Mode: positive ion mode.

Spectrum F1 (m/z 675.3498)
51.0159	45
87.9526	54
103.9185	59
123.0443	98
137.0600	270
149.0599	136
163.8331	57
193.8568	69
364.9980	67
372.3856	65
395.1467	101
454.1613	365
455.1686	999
Formula candidates: C36H55N2O6S2+ (75% of fragment height). Small ions: 123.0443 C7H7O2+. Retention time: 328 s.

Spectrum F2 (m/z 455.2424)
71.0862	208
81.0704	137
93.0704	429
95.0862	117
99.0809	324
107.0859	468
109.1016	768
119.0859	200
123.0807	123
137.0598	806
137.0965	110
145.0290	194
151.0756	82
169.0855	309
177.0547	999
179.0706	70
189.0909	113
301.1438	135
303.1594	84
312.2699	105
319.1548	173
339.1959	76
Formula candidates: C27H35O6+ (91% of fragment height). Assuming C27H35O6+: fragments: 339.1959 C22H27O3+, 319.1548 C18H23O5+, 303.1594 C18H23O4+, 301.1438 C18H21O4+, 189.0909 C12H13O2+, 179.0706 C10H11O3+, 177.0547 C10H9O3+, 169.0855 C9H13O3+, 151.0756 C9H11O2+, 145.0290 C9H5O2+, 137.0965 C9H13O+, 123.0807 C8H11O+, 119.0859 C9H11+, 109.1016 C8H13+, 107.0859 C8H11+, 99.0809 C6H11O+, 95.0862 C7H11+, 93.0704 C7H9+, 81.0704 C6H9+, 71.0862 C5H11+. Retention time: 329 s.

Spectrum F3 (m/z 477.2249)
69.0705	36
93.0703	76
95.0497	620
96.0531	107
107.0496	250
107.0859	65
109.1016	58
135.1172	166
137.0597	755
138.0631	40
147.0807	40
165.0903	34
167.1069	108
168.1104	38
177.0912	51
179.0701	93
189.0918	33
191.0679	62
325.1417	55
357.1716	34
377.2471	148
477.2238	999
Formula candidates: C27H34NaO6+ (86% of fragment height). Small ions: 135.1172 C10H15+, 109.1016 C8H13+, 107.0859 C8H11+, 107.0496 C7H7O+, 95.0497 C6H7O+, 93.0703 C7H9+. Retention time: 329 s.

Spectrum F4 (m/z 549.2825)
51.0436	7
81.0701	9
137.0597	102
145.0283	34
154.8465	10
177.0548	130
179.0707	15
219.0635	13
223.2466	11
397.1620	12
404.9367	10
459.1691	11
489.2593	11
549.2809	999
Best ion formula, uncertain: C31H42NaO7+. Retention time: 330 s.
Peak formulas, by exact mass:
  81.0701 = C6H9+
  145.0283 = C9H5O2+
  177.0548 = C10H9O3+
  179.0707 = C10H11O3+
  219.0635 = C10H12NaO4+
  397.1620 = C21H26NaO6+
  549.2809 = C31H42NaO7+ (precursor)

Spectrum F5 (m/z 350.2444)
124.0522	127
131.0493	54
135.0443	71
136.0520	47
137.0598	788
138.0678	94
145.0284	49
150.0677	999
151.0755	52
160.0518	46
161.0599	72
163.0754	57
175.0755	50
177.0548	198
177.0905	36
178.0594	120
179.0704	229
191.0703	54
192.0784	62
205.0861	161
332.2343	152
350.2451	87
Formula candidates: C19H32N3O3+ (95% of fragment height). The first would be C19H31N3O3 as [M+H]+. Assuming C19H32N3O3+: fragments: 332.2343 C19H30N3O2+, 205.0861 C12H13O3+, 191.0703 C11H11O3+, 179.0704 C10H11O3+, 177.0548 C10H9O3+, 175.0755 C11H11O2+, 163.0754 C10H11O2+, 161.0599 C10H9O2+, 151.0755 C9H11O2+, 145.0284 C9H5O2+, 135.0443 C8H7O2+, 131.0493 C9H7O+. Neutral losses: H2O to 332.2343. Retention time: 330 s.

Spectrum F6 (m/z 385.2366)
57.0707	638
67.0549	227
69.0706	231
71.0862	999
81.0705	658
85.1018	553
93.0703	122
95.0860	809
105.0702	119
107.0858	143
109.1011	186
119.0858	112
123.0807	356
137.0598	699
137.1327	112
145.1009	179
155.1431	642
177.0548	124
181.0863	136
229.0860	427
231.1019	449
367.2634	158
Formula candidates: C24H33O4+ (86% of fragment height). Small ions: 155.1431 C10H19O+, 145.1009 C11H13+, 137.1327 C10H17+, 123.0807 C8H11O+, 119.0858 C9H11+, 109.1011 C8H13+, 107.0858 C8H11+, 105.0702 C8H9+, 95.0860 C7H11+, 93.0703 C7H9+, 85.1018 C6H13+, 81.0705 C6H9+, 71.0862 C5H11+, 67.0549 C5H7+. Retention time: 332 s.

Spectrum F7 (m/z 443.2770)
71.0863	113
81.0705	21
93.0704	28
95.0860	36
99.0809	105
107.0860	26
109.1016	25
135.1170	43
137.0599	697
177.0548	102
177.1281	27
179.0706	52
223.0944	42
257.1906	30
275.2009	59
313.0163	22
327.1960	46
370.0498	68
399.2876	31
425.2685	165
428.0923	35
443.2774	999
Formula candidates: C20H44O8P+ (77% of fragment height); C25H40NaO5+ (84% of fragment height). The first would be C20H43O8P as [M+H]+. Assuming C20H44O8P+: fragment formulas: 425.2685 C20H42O7P+, 399.2876 C19H44O6P+, 275.2009 C18H27O2+, 179.0706 C10H11O3+, 177.0548 C10H9O3+, 135.1170 C10H15+, 99.0809 C6H11O+, 95.0860 C7H11+, 93.0704 C7H9+, 71.0863 C5H11+. Retention time: 333 s.

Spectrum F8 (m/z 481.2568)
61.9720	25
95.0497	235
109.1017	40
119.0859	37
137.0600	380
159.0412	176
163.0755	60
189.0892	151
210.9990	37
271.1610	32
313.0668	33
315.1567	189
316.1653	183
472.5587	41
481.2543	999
Best ion formula, uncertain: C27H38NaO6+. Another ion of the same compound would help confirm this. Retention time: 333 s.
Peak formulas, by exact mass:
  95.0497 = C6H7O+
  109.1017 = C8H13+
  119.0859 = C9H11+
  159.0412 = C8H8NaO2+
  163.0755 = C10H11O2+
  189.0892 = C10H14NaO2+
  315.1567 = C17H24NaO4+
  316.1653 = C17H25NaO4+•
  481.2543 = C27H38NaO6+ (precursor)

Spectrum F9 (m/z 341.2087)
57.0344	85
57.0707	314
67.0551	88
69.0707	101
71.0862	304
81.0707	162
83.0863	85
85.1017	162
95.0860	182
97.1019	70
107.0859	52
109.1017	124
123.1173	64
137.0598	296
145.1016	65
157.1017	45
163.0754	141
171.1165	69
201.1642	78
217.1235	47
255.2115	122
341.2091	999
Best ion formula, uncertain: C20H30NaO3+. Retention time: 333 s.
Peak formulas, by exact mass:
  57.0344 = C3H5O+
  57.0707 = C4H9+
  67.0551 = C5H7+
  69.0707 = C5H9+
  71.0862 = C5H11+
  81.0707 = C6H9+
  83.0863 = C6H11+
  85.1017 = C6H13+
  95.0860 = C7H11+
  97.1019 = C7H13+
  107.0859 = C8H11+
  109.1017 = C8H13+
  123.1173 = C9H15+
  145.1016 = C11H13+
  157.1017 = C12H13+
  163.0754 = C10H11O2+
  171.1165 = C13H15+
  201.1642 = C15H21+
  217.1235 = C14H17O2+
  255.2115 = C19H27+ loss of CH3NaO3
  341.2091 = C20H30NaO3+ (precursor)

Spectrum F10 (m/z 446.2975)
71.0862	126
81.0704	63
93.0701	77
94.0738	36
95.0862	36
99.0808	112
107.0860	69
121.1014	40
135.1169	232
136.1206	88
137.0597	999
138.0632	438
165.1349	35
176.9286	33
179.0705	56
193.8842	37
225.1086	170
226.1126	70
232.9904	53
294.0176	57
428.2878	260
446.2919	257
Neutral losses: H2O to 428.2878. Small ions: 135.1169 C10H15+, 107.0860 C8H11+, 99.0808 C6H11O+, 93.0701 C7H9+, 81.0704 C6H9+, 71.0862 C5H11+. Retention time: 335 s.

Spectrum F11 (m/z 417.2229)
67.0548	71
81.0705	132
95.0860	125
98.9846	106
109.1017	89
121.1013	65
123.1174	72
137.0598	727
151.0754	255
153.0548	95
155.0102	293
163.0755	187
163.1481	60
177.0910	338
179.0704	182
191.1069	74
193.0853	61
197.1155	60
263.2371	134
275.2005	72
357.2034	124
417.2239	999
Neutral losses: C2H4O2 to 357.2034. Small ions: 163.1481 C12H19+, 153.0548 C8H9O3+, 123.1174 C9H15+, 121.1013 C9H13+, 109.1017 C8H13+, 95.0860 C7H11+, 81.0705 C6H9+, 67.0548 C5H7+. Retention time: 336 s.

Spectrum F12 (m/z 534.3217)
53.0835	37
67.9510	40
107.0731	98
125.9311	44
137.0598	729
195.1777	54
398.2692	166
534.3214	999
Best ion formula, uncertain: C31H45NNaO5+. Another ion of the same compound would help confirm this. Retention time: 336 s.
Peak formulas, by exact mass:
  107.0731 = C7H9N+•
  398.2692 = C25H36NO3+
  534.3214 = C31H45NNaO5+ (precursor)

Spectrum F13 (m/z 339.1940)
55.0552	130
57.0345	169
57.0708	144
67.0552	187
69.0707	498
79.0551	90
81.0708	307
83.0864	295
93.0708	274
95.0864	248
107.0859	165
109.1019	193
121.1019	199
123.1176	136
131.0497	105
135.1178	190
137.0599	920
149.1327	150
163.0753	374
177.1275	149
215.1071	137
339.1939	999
Best ion formula, uncertain: C20H28NaO3+. Retention time: 337 s.
Peak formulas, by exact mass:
  55.0552 = C4H7+
  57.0345 = C3H5O+
  57.0708 = C4H9+
  67.0552 = C5H7+
  69.0707 = C5H9+
  79.0551 = C6H7+
  81.0708 = C6H9+
  83.0864 = C6H11+
  93.0708 = C7H9+
  95.0864 = C7H11+
  107.0859 = C8H11+
  109.1019 = C8H13+
  121.1019 = C9H13+
  123.1176 = C9H15+
  131.0497 = C9H7O+
  135.1178 = C10H15+
  149.1327 = C11H17+
  163.0753 = C10H11O2+
  177.1275 = C12H17O+
  215.1071 = C14H15O2+
  339.1939 = C20H28NaO3+ (precursor)

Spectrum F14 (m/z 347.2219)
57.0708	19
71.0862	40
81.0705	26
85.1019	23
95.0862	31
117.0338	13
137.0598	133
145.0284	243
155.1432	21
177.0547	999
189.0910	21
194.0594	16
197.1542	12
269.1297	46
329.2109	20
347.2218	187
[M+H]+ of C21H30O4; a weak lead is CCCCCCCCCC(=O)C=C(O)C=Cc1ccc(O)c(OC)c1 or something close to it. Retention time: 338 s.
Peak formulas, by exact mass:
  145.0284 = C9H5O2+
  177.0547 = C10H9O3+
  347.2218 = C21H31O4+ (precursor)
Chance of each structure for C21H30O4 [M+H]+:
  CCCCCCCCCC(=O)C=C(O)C=Cc1ccc(O)c(OC)c1: 42%
  something else: 58%

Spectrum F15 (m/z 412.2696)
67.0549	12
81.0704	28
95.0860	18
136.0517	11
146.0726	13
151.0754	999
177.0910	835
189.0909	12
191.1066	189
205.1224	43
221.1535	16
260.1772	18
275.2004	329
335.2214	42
Likely CCCCCC(CC(CCc1ccc(OC)c(OC)c1)OC(C)=O)OC(C)=O or a close isomer (C22H34O6, [M+NH4]+). Class: Fatty Acyls. Retention time: 338 s.
Peak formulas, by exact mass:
  151.0754 = C9H11O2+
  177.0910 = C11H13O2+
  191.1066 = C12H15O2+
  205.1224 = C13H17O2+
  275.2004 = C18H27O2+
  335.2214 = C20H31O4+ loss of C2H7NO2
Chance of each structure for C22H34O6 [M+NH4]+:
  CCCCCC(CC(CCc1ccc(OC)c(OC)c1)OC(C)=O)OC(C)=O: 75%
  something else: 25%

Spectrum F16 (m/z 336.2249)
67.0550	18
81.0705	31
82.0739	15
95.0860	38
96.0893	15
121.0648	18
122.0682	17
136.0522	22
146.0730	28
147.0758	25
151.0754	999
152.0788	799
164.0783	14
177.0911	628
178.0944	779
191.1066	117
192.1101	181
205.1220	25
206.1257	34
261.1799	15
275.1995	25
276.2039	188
Ion formula C20H31O4+; adduct and structure open. The selected precursor is its M+1 isotope peak. Retention time: 338 s.

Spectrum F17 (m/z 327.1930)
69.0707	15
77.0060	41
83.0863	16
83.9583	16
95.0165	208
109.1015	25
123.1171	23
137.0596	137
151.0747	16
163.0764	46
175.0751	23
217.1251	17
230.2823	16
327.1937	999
Small ions: 123.1171 C9H15+, 109.1015 C8H13+, 83.0863 C6H11+. Retention time: 339 s.

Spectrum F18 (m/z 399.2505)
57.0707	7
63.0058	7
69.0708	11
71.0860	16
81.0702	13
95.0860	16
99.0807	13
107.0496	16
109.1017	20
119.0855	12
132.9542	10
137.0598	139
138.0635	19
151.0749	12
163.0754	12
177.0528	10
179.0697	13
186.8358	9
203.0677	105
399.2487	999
Formula candidates: C23H36NaO4+ (68% of fragment height). Small ions: 119.0855 C9H11+, 109.1017 C8H13+, 107.0496 C7H7O+, 99.0807 C6H11O+, 95.0860 C7H11+, 81.0702 C6H9+, 71.0860 C5H11+. Retention time: 339 s.

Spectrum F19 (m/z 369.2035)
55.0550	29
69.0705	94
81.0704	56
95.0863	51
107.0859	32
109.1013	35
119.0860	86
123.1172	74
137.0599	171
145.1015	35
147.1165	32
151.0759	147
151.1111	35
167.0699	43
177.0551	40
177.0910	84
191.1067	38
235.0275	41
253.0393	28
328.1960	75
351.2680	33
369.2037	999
Best ion formula, uncertain: C21H30NaO4+. Retention time: 339 s.
Peak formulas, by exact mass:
  55.0550 = C4H7+
  69.0705 = C5H9+
  81.0704 = C6H9+
  95.0863 = C7H11+
  107.0859 = C8H11+
  109.1013 = C8H13+
  119.0860 = C9H11+
  123.1172 = C9H15+
  145.1015 = C11H13+
  147.1165 = C11H15+
  151.0759 = C9H11O2+
  151.1111 = C10H15O+
  167.0699 = C9H11O3+
  177.0551 = C10H9O3+
  177.0910 = C11H13O2+
  191.1067 = C12H15O2+
  369.2037 = C21H30NaO4+ (precursor)

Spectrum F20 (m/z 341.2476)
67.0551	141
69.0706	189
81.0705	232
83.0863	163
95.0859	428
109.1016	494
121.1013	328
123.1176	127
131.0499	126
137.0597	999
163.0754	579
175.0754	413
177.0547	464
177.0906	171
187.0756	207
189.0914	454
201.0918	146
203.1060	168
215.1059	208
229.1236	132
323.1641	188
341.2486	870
Best ion formula, uncertain: C23H33O2+. Retention time: 341 s.
Peak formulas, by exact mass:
  67.0551 = C5H7+
  69.0706 = C5H9+
  81.0705 = C6H9+
  83.0863 = C6H11+
  95.0859 = C7H11+
  109.1016 = C8H13+
  121.1013 = C9H13+
  123.1176 = C9H15+
  131.0499 = C9H7O+
  163.0754 = C10H11O2+
  175.0754 = C11H11O2+
  177.0906 = C11H13O2+
  187.0756 = C12H11O2+
  189.0914 = C12H13O2+
  201.0918 = C13H13O2+
  203.1060 = C13H15O2+
  229.1236 = C15H17O2+
  341.2486 = C23H33O2+ (precursor)

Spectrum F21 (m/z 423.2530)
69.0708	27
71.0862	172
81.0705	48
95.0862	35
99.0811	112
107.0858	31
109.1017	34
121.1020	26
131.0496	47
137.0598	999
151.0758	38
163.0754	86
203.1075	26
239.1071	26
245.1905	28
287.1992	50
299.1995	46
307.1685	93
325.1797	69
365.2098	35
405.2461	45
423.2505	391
Best ion formula, uncertain: C27H35O4+. Retention time: 343 s.
Peak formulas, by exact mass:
  71.0862 = C5H11+
  81.0705 = C6H9+
  99.0811 = C6H11O+
  131.0496 = C9H7O+
  163.0754 = C10H11O2+
  325.1797 = C21H25O3+ loss of C6H10O
  423.2505 = C27H35O4+ (precursor)

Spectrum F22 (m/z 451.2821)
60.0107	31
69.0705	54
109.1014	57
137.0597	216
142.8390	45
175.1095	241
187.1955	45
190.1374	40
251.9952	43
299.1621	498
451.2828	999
Best ion formula, uncertain: C27H40NaO4+. Another ion of the same compound would help confirm this. Retention time: 347 s.
Peak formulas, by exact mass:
  69.0705 = C5H9+
  109.1014 = C8H13+
  175.1095 = C10H16NaO+
  299.1621 = C17H24NaO3+
  451.2828 = C27H40NaO4+ (precursor)

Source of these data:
Organism listed for the study: Homo sapiens
Acquired on: Q Exactive
Study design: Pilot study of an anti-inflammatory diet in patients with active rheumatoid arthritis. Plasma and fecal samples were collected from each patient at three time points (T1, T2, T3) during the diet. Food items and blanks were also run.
Extract: methanol-water (1:1)
Method: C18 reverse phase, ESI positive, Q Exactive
Material: food: ginger
Dataset: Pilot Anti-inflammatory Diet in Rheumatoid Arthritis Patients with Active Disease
